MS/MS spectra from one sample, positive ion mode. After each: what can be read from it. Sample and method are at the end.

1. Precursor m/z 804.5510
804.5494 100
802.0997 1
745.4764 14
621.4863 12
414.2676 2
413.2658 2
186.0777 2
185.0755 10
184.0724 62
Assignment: Neutral losses: C3H9N to 745.4764. Best ion formula, uncertain: C44H80NNaO8P+. Class: Glycerophospholipids. This scan alone may not settle the call. Retention time: 8.2 min.

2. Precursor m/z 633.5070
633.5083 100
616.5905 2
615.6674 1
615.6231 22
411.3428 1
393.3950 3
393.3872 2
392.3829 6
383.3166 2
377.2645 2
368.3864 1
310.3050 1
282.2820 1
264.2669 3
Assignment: Best ion formula, uncertain: C37H70NaO6+. This ion alone may not settle the call. Retention time: 8.3 min.

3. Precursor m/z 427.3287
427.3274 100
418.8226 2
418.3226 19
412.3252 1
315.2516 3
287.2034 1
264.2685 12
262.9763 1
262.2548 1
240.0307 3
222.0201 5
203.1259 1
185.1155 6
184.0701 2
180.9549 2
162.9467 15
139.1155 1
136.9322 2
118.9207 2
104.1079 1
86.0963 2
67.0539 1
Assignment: Small ions: 86.0963 C5H12N+, 67.0539 C5H7+. Retention time: 8.3 min.

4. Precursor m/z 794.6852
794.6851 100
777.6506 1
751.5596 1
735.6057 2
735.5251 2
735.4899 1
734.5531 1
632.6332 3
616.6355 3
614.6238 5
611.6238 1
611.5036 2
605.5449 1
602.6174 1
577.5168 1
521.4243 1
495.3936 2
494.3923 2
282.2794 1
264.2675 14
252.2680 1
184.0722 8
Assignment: Neutral losses: C6H10O5 to 632.6332, C6H12O6 to 614.6238. Retention time: 8.5 min.

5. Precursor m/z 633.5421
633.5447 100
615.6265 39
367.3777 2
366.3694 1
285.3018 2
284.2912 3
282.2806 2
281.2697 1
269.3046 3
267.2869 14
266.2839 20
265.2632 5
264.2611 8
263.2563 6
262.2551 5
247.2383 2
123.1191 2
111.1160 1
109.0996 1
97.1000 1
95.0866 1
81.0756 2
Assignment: Best ion formula, uncertain: C38H74NaO5+. This ion alone may not settle the call. Retention time: 8.6 min.

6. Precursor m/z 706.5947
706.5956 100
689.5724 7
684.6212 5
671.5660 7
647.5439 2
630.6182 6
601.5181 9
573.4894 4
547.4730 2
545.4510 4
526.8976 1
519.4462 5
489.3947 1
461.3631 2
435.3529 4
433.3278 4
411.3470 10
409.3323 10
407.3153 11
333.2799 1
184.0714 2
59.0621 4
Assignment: Peaks explained: 601.5181 C39H69O4+, 411.3470 C25H47O4+, 409.3323 C25H45O4+, 407.3153 C25H43O4+. Best ion formula, uncertain: C43H80NO6+. Retention time: 8.6 min.

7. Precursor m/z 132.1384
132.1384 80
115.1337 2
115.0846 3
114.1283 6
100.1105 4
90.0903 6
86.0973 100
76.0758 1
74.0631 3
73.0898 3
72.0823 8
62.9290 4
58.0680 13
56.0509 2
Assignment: Neutral losses: C2H6O to 86.0973. Ion formula C7H18NO+; adduct and structure open. This scan alone may not settle the call. Retention time: 8.7 min.

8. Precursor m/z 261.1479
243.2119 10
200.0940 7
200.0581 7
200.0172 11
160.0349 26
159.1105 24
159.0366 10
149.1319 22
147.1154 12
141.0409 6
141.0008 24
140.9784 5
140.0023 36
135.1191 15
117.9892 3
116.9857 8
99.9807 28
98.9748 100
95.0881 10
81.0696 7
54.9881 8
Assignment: Small ions: 149.1319 C11H17+, 81.0696 C6H9+. Retention time: 8.7 min.

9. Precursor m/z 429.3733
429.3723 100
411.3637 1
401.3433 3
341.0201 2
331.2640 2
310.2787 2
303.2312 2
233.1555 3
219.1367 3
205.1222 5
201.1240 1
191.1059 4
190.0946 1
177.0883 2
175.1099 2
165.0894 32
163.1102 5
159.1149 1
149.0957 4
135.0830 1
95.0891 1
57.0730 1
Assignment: Ion formula C29H49O2+; adduct and structure open. This scan alone may not settle the call. Retention time: 8.7 min.

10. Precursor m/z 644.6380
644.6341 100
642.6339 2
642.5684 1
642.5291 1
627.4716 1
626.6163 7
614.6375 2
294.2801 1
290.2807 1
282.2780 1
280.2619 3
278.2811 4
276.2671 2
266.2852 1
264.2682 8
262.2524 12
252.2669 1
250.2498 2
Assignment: Assigned ions: 282.2780 C18H36NO+, 280.2619 C18H34NO+, 276.2671 C19H34N+, 264.2682 C18H34N+, 262.2524 C18H32N+, 252.2669 C17H34N+. A weak lead: Cer 43:2;O2, C43H83NO3, [M+H-H2O]+. Retention time: 8.7 min.

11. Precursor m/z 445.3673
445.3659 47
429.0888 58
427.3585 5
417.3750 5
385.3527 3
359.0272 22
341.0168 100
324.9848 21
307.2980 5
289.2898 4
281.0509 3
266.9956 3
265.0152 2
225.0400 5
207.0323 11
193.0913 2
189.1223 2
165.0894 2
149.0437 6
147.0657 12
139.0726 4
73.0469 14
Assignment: Likely siloxane background ion. Retention time: 8.9 min.

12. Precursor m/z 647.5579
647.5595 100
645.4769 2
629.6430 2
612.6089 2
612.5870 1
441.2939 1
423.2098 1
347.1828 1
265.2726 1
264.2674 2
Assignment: Ion formula C39H76NaO5+; adduct and structure open. This ion alone may not settle the call. Retention time: 8.9 min.

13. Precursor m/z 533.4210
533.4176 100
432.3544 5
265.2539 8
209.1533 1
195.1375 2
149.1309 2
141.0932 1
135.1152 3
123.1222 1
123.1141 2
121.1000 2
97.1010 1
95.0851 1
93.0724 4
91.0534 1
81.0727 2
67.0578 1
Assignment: Small ions: 97.1010 C7H13+, 95.0851 C7H11+, 91.0534 C7H7+. Retention time: 8.9 min.

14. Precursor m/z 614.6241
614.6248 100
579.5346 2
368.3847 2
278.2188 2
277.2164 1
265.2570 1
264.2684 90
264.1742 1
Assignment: Best ion formula, uncertain: C42H80NO+. Retention time: 8.9 min.

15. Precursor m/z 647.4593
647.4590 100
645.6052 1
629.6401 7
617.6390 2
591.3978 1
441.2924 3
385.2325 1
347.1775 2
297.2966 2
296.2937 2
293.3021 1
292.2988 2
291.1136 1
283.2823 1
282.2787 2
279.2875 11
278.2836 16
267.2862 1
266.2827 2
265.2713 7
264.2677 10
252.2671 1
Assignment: Best ion formula, uncertain: C42H64O3P+. The call may need more than this one scan. Retention time: 9.1 min.

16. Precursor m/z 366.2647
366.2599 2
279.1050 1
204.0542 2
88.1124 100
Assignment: Best ion formula, uncertain: C21H36NO4+. Retention time: 9.1 min.
Possible structures for C21H32O4 [M+NH4]+ (probability): CC(=O)C1(O)CCC2C3CCC4CC(O)CCC4(C)C3C(=O)CC21C (10%); not listed (90%)

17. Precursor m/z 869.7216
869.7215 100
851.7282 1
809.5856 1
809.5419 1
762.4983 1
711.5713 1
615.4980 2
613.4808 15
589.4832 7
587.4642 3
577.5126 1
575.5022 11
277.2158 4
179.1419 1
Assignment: Fragment formulas: 613.4808 C39H65O5+, 589.4832 C37H65O5+, 575.5022 C37H67O4+, 277.2158 C18H29O2+. Best ion formula, uncertain: C55H97O7+. Retention time: 9.2 min.

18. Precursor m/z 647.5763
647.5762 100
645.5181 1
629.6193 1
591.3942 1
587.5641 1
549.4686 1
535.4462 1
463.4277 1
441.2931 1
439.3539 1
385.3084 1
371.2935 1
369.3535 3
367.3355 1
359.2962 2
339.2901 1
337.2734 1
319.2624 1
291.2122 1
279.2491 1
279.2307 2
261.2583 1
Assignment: Ion C45H75O2+, likely [M+H]+ of C45H74O2; structure open. Retention time: 9.3 min.

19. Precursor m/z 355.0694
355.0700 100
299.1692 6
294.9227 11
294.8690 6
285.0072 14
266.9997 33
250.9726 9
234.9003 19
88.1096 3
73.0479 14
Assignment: Likely siloxane background ion. Retention time: 9.6 min.

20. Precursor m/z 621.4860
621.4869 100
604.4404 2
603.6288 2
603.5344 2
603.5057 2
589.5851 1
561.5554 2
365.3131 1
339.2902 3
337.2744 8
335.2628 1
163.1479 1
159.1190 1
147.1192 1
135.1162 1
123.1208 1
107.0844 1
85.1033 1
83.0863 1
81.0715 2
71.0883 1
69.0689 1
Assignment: Best ion formula, uncertain: C41H65O4+. This scan alone may not settle the call. Retention time: 9.6 min.

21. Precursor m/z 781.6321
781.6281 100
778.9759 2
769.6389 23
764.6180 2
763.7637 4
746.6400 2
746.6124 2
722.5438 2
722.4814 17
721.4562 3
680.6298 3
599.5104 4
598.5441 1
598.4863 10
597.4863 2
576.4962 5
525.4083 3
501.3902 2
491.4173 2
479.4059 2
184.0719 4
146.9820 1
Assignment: Ion formula C48H86NaO6+; adduct and structure open. This ion alone may not settle the call. Retention time: 9.6 min.

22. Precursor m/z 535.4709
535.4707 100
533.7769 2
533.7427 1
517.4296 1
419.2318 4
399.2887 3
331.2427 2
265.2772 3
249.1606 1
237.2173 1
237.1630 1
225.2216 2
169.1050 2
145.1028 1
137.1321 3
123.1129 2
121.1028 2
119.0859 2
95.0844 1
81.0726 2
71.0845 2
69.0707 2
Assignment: Small ions: 137.1321 C10H17+, 119.0859 C9H11+, 71.0845 C5H11+, 69.0707 C5H9+. Retention time: 9.7 min.

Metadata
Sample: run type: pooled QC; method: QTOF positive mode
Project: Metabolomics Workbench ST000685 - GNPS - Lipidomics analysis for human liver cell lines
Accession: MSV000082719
